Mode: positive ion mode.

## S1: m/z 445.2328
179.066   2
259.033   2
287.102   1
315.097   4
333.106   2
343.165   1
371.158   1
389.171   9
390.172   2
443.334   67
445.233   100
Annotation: Ion formula probably C20H39NaO7P+. Retention time: 4.9 min.

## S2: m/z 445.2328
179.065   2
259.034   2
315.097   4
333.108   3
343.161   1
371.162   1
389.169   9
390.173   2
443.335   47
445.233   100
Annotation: Ion formula probably C20H39NaO7P+. Retention time: 4.9 min.

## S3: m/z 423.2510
134.980   4
152.992   6
162.977   11 <C4H4O5P+>
180.988   100 <C4H6O6P+>
181.992   3
182.994   1
198.998   14 <C4H8O7P+>
237.051   28 <C8H14O6P+>
239.150   2
255.061   4 <C8H16O7P+>
293.115   13 <C12H22O6P+>
294.118   2
311.126   14 <C12H24O7P+>
312.129   2
349.177   9 <C16H30O6P+ (C4H10O lost)>
367.190   18 <C16H32O7P+ (C4H8 lost)>
421.352   2
423.251   17 <C20H40O7P+ precursor>
Annotation: Likely dibutyl 2-dibutoxyphosphorylbutanedioate, CCCCOC(=O)CC(C(=O)OCCCC)P(=O)(OCCCC)OCCCC (C20H39O7P, [M+H]+). Estimated probability 0.76. Retention time: 4.9 min.
Chance of each structure for C20H39O7P [M+H]+: dibutyl 2-dibutoxyphosphorylbutanedioate, CCCCOC(=O)CC(C(=O)OCCCC)P(=O)(OCCCC)OCCCC (0.76) | something else (0.24)

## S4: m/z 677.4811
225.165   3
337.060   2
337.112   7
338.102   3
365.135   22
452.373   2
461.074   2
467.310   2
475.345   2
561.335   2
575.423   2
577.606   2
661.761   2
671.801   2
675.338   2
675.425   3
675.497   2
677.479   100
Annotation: Ion formula probably C34H70NaO11+. Another ion of the same compound would help confirm this. Retention time: 5.0 min.

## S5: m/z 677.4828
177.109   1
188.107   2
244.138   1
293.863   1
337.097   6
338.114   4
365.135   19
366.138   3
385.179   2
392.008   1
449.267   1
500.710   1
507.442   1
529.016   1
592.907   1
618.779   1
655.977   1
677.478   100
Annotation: The ion is C34H70NaO11+. Another ion of the same compound would help confirm this. Retention time: 5.0 min.

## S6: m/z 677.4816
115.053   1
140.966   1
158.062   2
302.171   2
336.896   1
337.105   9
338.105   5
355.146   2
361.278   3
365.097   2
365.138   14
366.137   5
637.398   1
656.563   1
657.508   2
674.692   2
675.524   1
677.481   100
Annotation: Ion formula probably C34H70NaO11+. Another ion of the same compound would help confirm this. Retention time: 5.0 min.

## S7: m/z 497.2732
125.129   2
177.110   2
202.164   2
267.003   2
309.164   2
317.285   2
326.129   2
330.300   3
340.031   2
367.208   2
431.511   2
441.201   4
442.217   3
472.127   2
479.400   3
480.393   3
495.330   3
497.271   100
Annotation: The ion is C24H42NaO9+. Another ion of the same compound would help confirm this. Retention time: 5.0 min.

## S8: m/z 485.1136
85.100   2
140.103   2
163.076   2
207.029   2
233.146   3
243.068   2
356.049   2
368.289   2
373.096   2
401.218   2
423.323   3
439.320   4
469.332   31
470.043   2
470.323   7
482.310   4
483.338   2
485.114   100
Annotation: Ion formula probably C23H21F3N2NaO3S+. Another ion of the same compound would help confirm this. Retention time: 5.1 min.

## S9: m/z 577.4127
197.134   5
289.104   3
337.088   3
346.719   4
365.127   3
397.302   5
397.347   100 <C28H45O+>
398.349   50
399.356   13 <C28H47O+>
415.367   10
416.351   8
442.239   3
452.335   3
572.298   3
574.014   3
575.408   51
575.477   6
577.420   12
Annotation: Ion formula probably C34H57O7+. A better scan would help confirm this. Estimated probability 0.76. Retention time: 5.1 min.
Chance of each structure for C34H56O7 [M+H]+: CC1CCC2(CC3CC4C5CCC6CC(OC7OC(CO)C(O)C(O)C7O)CCC6(C)C5CCC4(C)C3C2C)OC1 (0.16) | CC(C)C(C)CCC(C)C1CCC2C3CC=C4CC(OC5OC(CO)C(O)C(O)C5O)CCC4(C)C3C(=O)CC12C (0.10) | something else (0.74)

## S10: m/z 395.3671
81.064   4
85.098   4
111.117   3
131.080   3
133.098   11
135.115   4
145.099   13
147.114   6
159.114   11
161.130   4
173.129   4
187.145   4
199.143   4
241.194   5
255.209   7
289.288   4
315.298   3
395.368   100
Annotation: Ion formula probably C29H47+. Retention time: 5.1 min.

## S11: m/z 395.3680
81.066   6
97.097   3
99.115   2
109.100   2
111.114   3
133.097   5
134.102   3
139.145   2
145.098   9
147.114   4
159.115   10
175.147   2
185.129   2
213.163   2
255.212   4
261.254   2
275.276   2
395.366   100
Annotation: Ion formula probably C29H47+. A better scan would help confirm this. Retention time: 5.1 min.

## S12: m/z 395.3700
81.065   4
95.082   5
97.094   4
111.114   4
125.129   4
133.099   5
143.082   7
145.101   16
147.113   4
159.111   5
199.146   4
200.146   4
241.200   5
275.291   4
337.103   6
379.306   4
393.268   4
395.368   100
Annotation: Ion formula probably C29H47+. A better scan would help confirm this. Retention time: 5.2 min.

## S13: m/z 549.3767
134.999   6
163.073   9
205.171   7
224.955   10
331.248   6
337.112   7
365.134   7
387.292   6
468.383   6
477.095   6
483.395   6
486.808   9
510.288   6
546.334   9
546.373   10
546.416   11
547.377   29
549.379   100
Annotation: Ion formula probably C32H53O7+. A better scan would help confirm this. Retention time: 5.3 min.

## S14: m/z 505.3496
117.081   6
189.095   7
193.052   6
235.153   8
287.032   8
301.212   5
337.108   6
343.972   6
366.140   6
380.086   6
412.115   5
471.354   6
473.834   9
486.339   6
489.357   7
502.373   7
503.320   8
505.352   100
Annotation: Ion formula probably C28H50NaO6+. Another ion of the same compound would help confirm this. Retention time: 5.3 min.

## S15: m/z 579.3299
162.977   9 <C4H4O5P+>
180.988   41 <C4H6O6P+>
235.001   15
237.051   18
244.984   18 <C8H6O7P+>
262.994   100
263.996   12
275.062   7
293.109   11
319.058   24
320.067   7
375.121   18
393.128   15 <C16H26O9P+>
449.194   47 <C20H34O9P+>
450.195   11
505.254   36 <C24H42O9P+ (C4H10O lost)>
523.268   21 <C24H44O10P+ (C4H8 lost)>
579.333   50 <C28H52O10P+ precursor>
Annotation: Ion formula probably C28H52O10P+. Estimated probability 0.67. Retention time: 5.3 min.

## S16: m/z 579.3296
180.989   39 <C4H6O6P+>
216.989   12 <C7H6O6P+>
234.999   15
237.054   13 <C15H9O3+>
262.994   100
291.061   7 <C11H16O7P+>
293.114   17
319.058   32
337.069   12 <C12H18O9P+>
375.117   14
393.130   12 <C16H26O9P+>
394.132   7
449.194   64 <C20H34O9P+>
450.191   14
505.253   34 <C24H42O9P+ (C4H10O lost)>
506.272   7
523.265   24 <C24H44O10P+ (C4H8 lost)>
579.331   68 <C28H52O10P+ precursor>
Annotation: Ion formula probably C28H52O10P+. Estimated probability 0.67. Retention time: 5.3 min.

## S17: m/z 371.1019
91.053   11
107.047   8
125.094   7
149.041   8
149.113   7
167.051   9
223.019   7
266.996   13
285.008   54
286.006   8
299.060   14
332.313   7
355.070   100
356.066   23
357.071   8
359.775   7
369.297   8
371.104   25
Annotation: Likely siloxane background ion. Estimated probability 0.95. Retention time: 5.4 min.

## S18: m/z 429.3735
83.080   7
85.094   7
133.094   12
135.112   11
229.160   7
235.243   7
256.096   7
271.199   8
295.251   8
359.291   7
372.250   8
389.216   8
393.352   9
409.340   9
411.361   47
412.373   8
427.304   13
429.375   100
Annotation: Ion formula probably C29H49O2+. Retention time: 5.5 min.

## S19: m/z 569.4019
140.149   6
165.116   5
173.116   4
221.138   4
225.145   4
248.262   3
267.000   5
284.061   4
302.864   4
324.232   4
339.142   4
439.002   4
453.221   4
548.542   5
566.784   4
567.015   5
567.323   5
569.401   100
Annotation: Ion formula probably C30H58NaO8+. Another ion of the same compound would help confirm this. Retention time: 5.5 min.

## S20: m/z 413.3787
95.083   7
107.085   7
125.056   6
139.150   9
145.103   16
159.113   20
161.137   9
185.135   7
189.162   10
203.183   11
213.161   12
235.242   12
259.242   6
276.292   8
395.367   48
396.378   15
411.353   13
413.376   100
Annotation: Ion formula probably C29H49O+. Retention time: 5.7 min.

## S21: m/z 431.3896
153.160   5
161.126   8
178.125   6
197.133   5 <C15H17+>
229.003   6
241.194   5
249.081   5
259.254   5
275.270   4 <C20H35+>
351.179   5
393.355   10
395.369   17 <C29H47+ (2 H2O lost)>
396.380   10
408.310   5
411.361   7
413.378   100 <C29H49O+ (H2O lost)>
414.382   23
429.325   6
Annotation: Ion formula probably C29H51O2+. Estimated probability 0.55. Retention time: 5.7 min.

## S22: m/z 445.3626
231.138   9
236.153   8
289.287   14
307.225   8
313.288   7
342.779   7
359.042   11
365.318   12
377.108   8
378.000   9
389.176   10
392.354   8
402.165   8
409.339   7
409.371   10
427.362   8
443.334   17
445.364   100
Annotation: Ion formula probably C29H49O3+. A better scan would help confirm this. Retention time: 5.7 min.

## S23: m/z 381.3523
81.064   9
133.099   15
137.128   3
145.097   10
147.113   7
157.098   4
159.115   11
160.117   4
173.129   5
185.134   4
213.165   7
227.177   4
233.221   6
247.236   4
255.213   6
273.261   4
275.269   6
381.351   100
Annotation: Ion formula probably C28H45+. A better scan would help confirm this. Retention time: 5.8 min.

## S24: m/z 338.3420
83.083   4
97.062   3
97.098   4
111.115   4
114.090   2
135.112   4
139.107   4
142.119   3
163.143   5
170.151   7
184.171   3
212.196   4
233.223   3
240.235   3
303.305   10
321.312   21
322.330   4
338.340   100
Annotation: Probably FA 22:1 amide, C22H43NO, as [M+H]+. Retention time: 5.9 min.

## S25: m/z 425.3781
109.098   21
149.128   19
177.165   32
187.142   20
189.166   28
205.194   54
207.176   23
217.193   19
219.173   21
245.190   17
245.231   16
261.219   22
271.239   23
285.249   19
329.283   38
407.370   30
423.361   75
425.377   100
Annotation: The ion is C30H49O+. Retention time: 5.9 min.

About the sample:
Sample origin: Homo sapiens
Acquired on: maXis
Clinical group: healthy
Material: feces
Data set: DrugMetabolism
Repository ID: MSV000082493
